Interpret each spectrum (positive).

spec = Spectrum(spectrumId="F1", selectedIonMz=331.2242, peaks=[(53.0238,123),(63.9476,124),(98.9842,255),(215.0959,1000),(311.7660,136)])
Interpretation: Composition C19H32NaO3+; not identified further. Another ion of the same compound would help confirm this. Observed at 23.9 min.

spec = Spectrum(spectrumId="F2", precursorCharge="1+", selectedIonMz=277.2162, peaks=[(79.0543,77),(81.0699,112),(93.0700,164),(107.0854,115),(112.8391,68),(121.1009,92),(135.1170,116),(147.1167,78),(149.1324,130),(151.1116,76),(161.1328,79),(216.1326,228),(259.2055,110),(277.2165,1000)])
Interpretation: Composition C18H29O2+; not identified further. Observed at 24.0 min.
Peak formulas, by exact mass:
m/z 79.0543 C6H7+ (C12H22O2 lost)
m/z 81.0699 C6H9+ (C12H20O2 lost)
m/z 93.0700 C7H9+ (C11H20O2 lost)
m/z 107.0854 C8H11+ (C10H18O2 lost)
m/z 121.1009 C9H13+ (C9H16O2 lost)
m/z 135.1170 C10H15+ (C8H14O2 lost)
m/z 147.1167 C11H15+ (C7H14O2 lost)
m/z 149.1324 C11H17+ (C7H12O2 lost)
m/z 151.1116 C10H15O+ (C8H14O lost)
m/z 161.1328 C12H17+ (C6H12O2 lost)
m/z 259.2055 C18H27O+ (H2O lost)
m/z 277.2165 C18H29O2+ precursor

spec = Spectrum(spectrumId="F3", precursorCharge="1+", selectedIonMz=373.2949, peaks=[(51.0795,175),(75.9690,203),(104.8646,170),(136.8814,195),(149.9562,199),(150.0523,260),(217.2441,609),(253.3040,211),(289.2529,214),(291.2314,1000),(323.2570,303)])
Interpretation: Ion formula probably C21H41O5+. A better scan would help confirm this. Observed at 24.4 min.

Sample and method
Source given for the study: environmental samples
Method: laboratory 24
Material: algae extract 15% in marine DOM
Extract: PPL solid-phase extraction
Project: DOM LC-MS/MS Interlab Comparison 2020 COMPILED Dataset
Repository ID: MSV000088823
